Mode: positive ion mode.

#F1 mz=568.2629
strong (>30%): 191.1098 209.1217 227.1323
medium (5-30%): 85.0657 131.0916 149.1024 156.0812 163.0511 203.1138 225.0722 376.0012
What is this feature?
Fragments with one fitting formula: 156.0812 C11H10N+, 85.0657 C5H9O+. tR 6.5 min.

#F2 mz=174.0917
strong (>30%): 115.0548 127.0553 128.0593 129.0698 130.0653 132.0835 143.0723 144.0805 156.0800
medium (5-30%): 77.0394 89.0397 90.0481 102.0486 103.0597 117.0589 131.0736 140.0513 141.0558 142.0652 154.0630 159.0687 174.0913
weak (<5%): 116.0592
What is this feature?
Mass differences fit CH2O to 144.0805, CH4O to 142.0652, CH3NO to 129.0698. Main product ions: 156.0800 C11H10N+, 144.0805 C10H10N+, 130.0653 C9H8N+, 129.0698 C10H9+, 127.0553 C10H7+, 115.0548 C9H7+. Composition C11H12NO+; not identified further. May be an in-source fragment. tR 6.5 min.

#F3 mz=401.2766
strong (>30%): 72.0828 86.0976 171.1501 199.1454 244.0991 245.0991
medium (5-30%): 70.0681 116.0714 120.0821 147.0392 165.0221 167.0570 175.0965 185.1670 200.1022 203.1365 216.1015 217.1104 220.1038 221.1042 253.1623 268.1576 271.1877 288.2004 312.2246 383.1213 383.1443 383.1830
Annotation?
Likely formula C19H36N4O5 ([M+H]+, ion C19H37N4O5+). This scan alone may not settle the call. tR 6.5 min.
Ranked candidates for C19H36N4O5 [M+H]+: CCC(C)C(NC(=O)C(NC(=O)C(N)C(C)C)C(C)C)C(=O)NC(C)C(=O)O (11%); CCC(C)C(NC(=O)C(C)NC(=O)C(NC(=O)C(N)C(C)C)C(C)C)C(=O)O (in silico) (5%); CC(C)CC(NC(=O)C(C)NC(=O)C(NC(=O)C(N)C(C)C)C(C)C)C(=O)O (in silico) (4%); none of these (80%)

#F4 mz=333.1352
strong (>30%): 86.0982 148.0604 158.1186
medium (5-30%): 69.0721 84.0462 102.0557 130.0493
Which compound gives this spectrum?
Fragments with one fitting formula: 158.1186 C8H16NO2+, 102.0557 C4H8NO2+. tR 6.5 min.

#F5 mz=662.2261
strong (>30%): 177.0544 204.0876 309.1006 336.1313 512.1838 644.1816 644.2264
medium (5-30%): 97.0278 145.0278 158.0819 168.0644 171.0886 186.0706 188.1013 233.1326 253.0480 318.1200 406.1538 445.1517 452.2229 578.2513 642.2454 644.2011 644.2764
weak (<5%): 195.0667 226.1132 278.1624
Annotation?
Main product ions: 512.1838 C16H34NO17+, 336.1313 C13H22NO9+, 204.0876 C8H14NO5+, 177.0544 C10H9O3+, 168.0644 C8H10NO3+, 145.0278 C9H5O2+. Ion formula probably C28H40NO17+. tR 6.5 min.

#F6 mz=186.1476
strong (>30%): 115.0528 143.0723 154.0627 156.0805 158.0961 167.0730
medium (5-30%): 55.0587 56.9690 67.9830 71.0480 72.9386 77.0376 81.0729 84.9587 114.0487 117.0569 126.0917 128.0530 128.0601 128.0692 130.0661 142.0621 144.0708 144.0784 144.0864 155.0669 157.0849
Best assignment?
Unknown. tR 6.6 min.

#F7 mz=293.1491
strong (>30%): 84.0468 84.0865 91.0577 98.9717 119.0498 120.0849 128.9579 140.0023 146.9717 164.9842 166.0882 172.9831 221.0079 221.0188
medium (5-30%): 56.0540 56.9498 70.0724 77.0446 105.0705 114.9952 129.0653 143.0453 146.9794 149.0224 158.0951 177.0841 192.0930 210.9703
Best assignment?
Ion formula probably C13H22N2NaO4+. This ion alone may not settle the call. Much of the strong signal is not assigned to this ion. tR 6.6 min.

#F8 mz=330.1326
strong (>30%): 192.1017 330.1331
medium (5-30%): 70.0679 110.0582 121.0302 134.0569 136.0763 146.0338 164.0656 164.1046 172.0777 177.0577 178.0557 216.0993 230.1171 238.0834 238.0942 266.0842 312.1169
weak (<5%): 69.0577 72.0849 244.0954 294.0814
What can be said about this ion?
Main product ions: 244.0954 C14H14NO3+, 230.1171 C14H16NO2+, 192.1017 C11H14NO2+, 136.0763 C8H10NO+. Ion formula probably C18H20NO5+. tR 6.6 min.

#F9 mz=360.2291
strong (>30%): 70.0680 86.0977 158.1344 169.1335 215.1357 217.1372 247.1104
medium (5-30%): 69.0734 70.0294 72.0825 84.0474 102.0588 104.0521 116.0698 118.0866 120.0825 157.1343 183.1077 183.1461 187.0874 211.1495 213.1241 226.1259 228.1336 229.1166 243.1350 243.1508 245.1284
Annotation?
Fragments with one fitting formula: 157.1343 C8H17N2O+, 116.0698 C5H10NO2+, 86.0977 C5H12N+. tR 6.6 min.

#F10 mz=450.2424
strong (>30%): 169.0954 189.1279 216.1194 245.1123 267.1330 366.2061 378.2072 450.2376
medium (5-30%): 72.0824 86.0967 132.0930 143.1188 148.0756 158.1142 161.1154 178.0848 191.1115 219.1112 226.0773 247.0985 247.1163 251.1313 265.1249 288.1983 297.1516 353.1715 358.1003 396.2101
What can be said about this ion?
Mass differences fit 3 H2O to 396.2101. Fragments with one fitting formula: 143.1188 C7H15N2O+, 86.0967 C5H12N+. tR 6.6 min.

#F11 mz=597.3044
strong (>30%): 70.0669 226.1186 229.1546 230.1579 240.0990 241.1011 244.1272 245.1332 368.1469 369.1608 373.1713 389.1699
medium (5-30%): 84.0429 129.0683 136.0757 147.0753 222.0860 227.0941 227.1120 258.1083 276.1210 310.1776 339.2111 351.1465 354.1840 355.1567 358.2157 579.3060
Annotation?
Likely formula C26H41N7O9 ([M+H]+, ion C26H42N7O9+). The selected precursor is its M+1 isotope peak. tR 6.6 min.

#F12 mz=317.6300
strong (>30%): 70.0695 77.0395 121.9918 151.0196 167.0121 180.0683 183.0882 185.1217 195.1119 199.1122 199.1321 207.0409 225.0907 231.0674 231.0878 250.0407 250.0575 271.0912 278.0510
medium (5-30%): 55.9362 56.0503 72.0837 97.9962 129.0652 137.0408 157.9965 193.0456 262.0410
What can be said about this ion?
Fragments with one fitting formula: 77.0395 C6H5+, 56.0503 C3H6N+. tR 6.6 min.

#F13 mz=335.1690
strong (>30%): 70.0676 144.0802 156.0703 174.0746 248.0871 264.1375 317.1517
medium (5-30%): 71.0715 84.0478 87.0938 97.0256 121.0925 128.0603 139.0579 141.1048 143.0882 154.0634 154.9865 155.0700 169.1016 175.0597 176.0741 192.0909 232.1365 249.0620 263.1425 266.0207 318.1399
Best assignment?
Fragments with one fitting formula: 169.1016 C13H13+. tR 6.6 min.

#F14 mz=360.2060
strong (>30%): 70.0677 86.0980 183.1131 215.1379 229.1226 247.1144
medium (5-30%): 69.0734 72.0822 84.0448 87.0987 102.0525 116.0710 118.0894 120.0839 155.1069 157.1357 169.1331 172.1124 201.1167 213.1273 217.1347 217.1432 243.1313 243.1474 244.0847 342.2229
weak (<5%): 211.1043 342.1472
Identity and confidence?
Fragments with one fitting formula: 172.1124 C12H14N+, 116.0710 C5H10NO2+, 84.0448 C4H6NO+. tR 6.6 min.

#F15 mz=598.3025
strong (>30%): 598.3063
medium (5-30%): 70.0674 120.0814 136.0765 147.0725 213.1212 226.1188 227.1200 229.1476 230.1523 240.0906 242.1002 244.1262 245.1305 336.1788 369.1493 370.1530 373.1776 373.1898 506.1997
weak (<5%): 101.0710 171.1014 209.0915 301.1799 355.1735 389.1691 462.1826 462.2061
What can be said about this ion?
Fragments with one fitting formula: 136.0765 C8H10NO+, 120.0814 C8H10N+, 101.0710 C4H9N2O+. tR 6.6 min.

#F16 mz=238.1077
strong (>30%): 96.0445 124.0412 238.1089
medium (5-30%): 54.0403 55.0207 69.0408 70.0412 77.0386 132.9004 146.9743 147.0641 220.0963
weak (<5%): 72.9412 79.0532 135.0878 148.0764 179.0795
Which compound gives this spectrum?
Mass differences fit H2O to 220.0963. Fragments with one fitting formula: 77.0386 C6H5+. tR 6.7 min.

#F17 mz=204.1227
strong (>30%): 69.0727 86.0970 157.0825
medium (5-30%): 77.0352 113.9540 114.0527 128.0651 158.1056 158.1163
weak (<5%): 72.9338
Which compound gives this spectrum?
Composition C9H18NO4+; not identified further. Much of the strong signal is not assigned to this ion. tR 6.7 min.

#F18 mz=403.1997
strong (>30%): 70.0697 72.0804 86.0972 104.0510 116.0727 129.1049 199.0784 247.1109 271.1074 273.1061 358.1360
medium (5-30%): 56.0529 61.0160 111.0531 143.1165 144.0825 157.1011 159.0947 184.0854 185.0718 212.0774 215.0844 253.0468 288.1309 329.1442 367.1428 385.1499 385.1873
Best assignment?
Fragments with one fitting formula: 157.1011 C12H13+, 86.0972 C5H12N+, 72.0804 C4H10N+. tR 6.7 min.

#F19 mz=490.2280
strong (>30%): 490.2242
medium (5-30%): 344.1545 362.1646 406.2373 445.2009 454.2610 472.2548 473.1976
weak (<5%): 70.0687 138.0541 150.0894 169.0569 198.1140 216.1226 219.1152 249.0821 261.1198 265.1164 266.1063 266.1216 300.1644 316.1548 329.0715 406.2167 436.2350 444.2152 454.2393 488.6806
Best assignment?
Likely formula C21H33N5O7 ([M+Na]+, ion C21H33N5NaO7+). Likely class: Polypeptides. This ion alone may not settle the call. tR 6.7 min.

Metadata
Source given for the study: vinegar
Acquired on: Agilent 5977B,  TripleTOF5600
Material: commercial vinegar
Dataset: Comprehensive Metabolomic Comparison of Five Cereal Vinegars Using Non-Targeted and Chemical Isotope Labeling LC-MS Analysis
